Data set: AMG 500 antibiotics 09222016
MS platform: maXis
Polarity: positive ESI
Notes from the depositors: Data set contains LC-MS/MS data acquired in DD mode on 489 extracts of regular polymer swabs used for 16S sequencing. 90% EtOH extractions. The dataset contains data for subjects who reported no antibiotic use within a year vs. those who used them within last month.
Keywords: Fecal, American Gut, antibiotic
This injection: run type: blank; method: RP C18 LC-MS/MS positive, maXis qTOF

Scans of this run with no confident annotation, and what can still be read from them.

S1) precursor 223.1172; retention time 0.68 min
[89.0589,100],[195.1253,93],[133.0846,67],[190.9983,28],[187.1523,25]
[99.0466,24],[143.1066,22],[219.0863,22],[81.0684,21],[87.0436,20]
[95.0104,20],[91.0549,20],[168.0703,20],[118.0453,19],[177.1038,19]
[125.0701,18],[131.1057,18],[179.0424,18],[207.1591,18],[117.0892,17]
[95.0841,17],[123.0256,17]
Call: Ion formula probably C9H19O6+.

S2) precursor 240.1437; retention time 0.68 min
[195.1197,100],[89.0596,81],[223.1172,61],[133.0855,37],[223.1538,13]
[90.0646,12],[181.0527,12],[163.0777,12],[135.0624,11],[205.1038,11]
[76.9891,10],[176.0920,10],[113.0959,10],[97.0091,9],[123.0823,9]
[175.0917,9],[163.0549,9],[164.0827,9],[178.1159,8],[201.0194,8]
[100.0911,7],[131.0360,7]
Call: The ion is C9H22NO6+. This scan alone may not settle the call.

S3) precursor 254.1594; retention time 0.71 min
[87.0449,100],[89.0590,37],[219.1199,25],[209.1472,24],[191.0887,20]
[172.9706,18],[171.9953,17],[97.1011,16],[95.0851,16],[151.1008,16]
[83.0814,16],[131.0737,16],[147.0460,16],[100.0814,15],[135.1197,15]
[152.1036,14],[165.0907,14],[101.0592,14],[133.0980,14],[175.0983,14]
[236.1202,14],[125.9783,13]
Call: Ion formula probably C10H24NO6+. This scan alone may not settle the call.

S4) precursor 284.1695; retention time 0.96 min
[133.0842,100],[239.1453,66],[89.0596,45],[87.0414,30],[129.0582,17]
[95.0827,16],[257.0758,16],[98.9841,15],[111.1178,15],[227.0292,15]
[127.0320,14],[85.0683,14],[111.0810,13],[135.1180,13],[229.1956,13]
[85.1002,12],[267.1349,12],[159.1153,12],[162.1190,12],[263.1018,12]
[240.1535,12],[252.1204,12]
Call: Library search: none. No formula scored well. Small ions: 111.0810 C7H11O+, 89.0596 C4H9O2+, 85.1002 C6H13+. Often a marker: 89.0596 (polyethylene glycol unit); isomers are possible.

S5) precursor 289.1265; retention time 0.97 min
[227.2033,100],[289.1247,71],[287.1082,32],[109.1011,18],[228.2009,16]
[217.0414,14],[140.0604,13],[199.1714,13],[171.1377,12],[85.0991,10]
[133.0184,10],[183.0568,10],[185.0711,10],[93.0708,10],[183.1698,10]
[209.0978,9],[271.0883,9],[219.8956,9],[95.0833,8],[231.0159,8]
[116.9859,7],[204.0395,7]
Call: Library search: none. No formula scored well. Small ions: 109.1011 C8H13+, 93.0708 C7H9+.

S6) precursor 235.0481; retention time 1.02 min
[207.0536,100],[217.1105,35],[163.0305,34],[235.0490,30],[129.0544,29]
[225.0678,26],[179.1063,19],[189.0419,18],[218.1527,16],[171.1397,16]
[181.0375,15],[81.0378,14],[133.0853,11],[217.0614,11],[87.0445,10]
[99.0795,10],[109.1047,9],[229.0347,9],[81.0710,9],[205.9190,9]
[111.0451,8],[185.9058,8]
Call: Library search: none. No formula scored well. Losses from the precursor: CO to 207.0536, CH2O2 to 189.0419. Small ions: 87.0445 C4H7O2+.

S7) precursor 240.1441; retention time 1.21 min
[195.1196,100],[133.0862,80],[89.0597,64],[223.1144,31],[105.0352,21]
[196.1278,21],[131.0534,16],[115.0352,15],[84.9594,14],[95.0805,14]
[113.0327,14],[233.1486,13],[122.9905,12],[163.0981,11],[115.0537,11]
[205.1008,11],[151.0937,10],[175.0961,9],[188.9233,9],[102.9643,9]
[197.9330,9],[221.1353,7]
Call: Ion formula probably C9H22NO6+. The call may need more than this one scan. Much of the strong signal is not assigned to this ion.

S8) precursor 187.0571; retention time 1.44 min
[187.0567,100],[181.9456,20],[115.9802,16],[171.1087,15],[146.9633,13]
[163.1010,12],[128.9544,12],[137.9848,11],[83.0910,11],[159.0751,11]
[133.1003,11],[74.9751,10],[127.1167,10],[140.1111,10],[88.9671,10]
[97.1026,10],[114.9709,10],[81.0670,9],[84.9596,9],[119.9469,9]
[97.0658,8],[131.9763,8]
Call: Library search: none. No formula scored well.

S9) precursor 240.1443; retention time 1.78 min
[195.1213,100] C8H19O5+ (loss of CH3NO),[223.1190,44],[89.0592,27] C4H9O2+ (loss of C5H13NO4),[163.0746,13],[133.0961,13]
[134.9987,11],[193.0354,11],[225.9657,11],[229.0683,11],[89.0462,11]
[98.9896,11],[97.1003,10] C7H13+ (loss of C2H9NO6),[188.9241,10],[150.9460,9],[203.8782,9]
[106.0341,9],[177.1053,9],[218.0374,8],[115.9616,8]
Call: Ion formula probably C9H22NO6+. The call may need more than this one scan. Confidence 0.57.
Candidates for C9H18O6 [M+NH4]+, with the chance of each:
- 33% 2-[2-[2-(2-hydroxyethoxy)ethoxy]ethoxy]ethyl formate, O=COCCOCCOCCOCCO
- 67% none of these

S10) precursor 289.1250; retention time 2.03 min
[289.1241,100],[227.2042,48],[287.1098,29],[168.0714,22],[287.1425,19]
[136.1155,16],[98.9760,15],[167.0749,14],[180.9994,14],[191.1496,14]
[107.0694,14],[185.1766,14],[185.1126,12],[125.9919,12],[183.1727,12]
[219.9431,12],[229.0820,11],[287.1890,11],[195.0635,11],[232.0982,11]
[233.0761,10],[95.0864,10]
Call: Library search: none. No formula scored well. Small ions: 107.0694 C4H11O3+, 95.0864 C7H11+.

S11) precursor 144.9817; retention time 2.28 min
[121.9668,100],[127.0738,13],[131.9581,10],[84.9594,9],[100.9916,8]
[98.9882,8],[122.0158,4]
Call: Likely inorganic or metal-containing ion. Confidence 0.80.

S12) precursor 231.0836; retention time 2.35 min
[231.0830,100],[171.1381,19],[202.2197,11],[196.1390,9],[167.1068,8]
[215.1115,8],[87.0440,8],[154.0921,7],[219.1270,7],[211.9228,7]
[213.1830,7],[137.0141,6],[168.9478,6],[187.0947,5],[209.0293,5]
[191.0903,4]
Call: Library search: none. No formula scored well. Losses from the precursor: CO2 to 187.0947. Small ions: 87.0440 C4H7O2+.

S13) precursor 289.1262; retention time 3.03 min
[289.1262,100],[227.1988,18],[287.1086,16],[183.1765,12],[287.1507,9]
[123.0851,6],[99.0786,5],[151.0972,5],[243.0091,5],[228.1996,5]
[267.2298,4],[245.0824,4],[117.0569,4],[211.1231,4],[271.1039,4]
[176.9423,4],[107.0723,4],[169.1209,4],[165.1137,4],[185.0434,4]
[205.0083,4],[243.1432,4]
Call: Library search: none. No formula scored well.

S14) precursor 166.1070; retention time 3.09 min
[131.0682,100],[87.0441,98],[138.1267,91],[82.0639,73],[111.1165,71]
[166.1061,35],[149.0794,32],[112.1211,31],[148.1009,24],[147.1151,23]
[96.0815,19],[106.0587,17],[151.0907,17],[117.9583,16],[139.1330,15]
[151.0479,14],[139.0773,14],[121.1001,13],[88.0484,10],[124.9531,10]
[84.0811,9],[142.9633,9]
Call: The ion is C6H16NO4+. This scan alone may not settle the call.

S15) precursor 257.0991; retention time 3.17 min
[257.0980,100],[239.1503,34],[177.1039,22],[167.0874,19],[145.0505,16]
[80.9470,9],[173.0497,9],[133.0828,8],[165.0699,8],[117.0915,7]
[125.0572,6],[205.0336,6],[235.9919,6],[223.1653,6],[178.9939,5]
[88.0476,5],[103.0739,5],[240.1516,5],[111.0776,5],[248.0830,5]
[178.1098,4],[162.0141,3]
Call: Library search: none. No formula scored well. Losses from the precursor: C5H8O4 to 125.0572. Small ions: 117.0915 C6H13O2+.

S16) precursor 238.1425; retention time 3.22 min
[238.1433,100] C13H20NO3+ precursor,[178.1230,64] C11H16NO+ (loss of C2H4O2),[136.1133,16],[89.0592,10],[133.0869,8]
[175.0952,8],[179.1223,6],[163.0771,6],[177.1152,5],[148.0757,5] C9H10NO+ (loss of C4H10O2)
[211.1780,4],[125.0995,4],[131.0694,3] C6H11O3+ (loss of C7H9N),[195.0248,3],[137.1018,3]
[149.0825,3],[187.0630,3],[151.1006,3],[195.1187,3],[161.0844,3]
[162.0858,3],[163.0314,3]
Call: Ion C13H20NO3+, likely [M+H]+ of C13H19NO3; structure open. This scan alone may not settle the call. Confidence 0.79.

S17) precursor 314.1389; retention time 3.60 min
[268.0960,100] C16H14NO3+ (loss of C2H6O),[184.1142,36],[286.1048,23],[212.1063,21] C14H14NO+ (loss of C4H6O3),[269.0871,5]
[183.1024,5] C10H15O3+ (loss of C8H5NO),[150.1793,4],[212.0828,4],[213.1120,4],[193.1114,3]
Call: [M+H]+ of C18H19NO4; best candidate, uncertain: Coumarin 314, CCOC(=O)c1cc2cc3c4c(c2oc1=O)CCCN4CCC3. This scan alone may not settle the call. Confidence 0.52.
Candidates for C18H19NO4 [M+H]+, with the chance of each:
- 52% Coumarin 314, CCOC(=O)c1cc2cc3c4c(c2oc1=O)CCCN4CCC3
- 48% none of these

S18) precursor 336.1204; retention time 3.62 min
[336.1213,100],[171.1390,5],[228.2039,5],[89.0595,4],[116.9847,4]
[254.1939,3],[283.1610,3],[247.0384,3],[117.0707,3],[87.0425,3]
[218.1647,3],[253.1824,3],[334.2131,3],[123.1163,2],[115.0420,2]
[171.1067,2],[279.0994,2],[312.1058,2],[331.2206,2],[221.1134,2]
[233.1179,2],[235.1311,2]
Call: Ion formula probably C18H19NNaO4+. Another ion of the same compound would help confirm this.

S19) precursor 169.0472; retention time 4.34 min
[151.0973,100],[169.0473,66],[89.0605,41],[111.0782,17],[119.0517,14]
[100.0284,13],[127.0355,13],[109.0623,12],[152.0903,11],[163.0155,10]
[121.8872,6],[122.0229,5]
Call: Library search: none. No formula scored well. Losses from the precursor: C2H2O to 127.0355. Small ions: 89.0605 C4H9O2+. Often a marker: 89.0605 (polyethylene glycol unit); isomers are possible.

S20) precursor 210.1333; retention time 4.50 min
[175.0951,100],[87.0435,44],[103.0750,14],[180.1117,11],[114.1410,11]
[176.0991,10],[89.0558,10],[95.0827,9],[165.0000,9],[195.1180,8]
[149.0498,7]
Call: Ion formula probably C8H20NO5+. The call may need more than this one scan.

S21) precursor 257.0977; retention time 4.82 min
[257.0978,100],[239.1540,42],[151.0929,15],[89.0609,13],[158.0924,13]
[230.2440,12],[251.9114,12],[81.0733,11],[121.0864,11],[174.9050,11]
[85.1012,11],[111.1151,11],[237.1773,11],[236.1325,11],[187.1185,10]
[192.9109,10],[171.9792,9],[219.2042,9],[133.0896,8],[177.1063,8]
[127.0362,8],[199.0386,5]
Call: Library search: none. No formula scored well. Small ions: 85.1012 C6H13+.

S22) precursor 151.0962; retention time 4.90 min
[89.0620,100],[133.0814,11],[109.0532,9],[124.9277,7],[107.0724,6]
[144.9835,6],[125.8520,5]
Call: The ion is C6H15O4+. This scan alone may not settle the call. Much of the strong signal is not assigned to this ion.
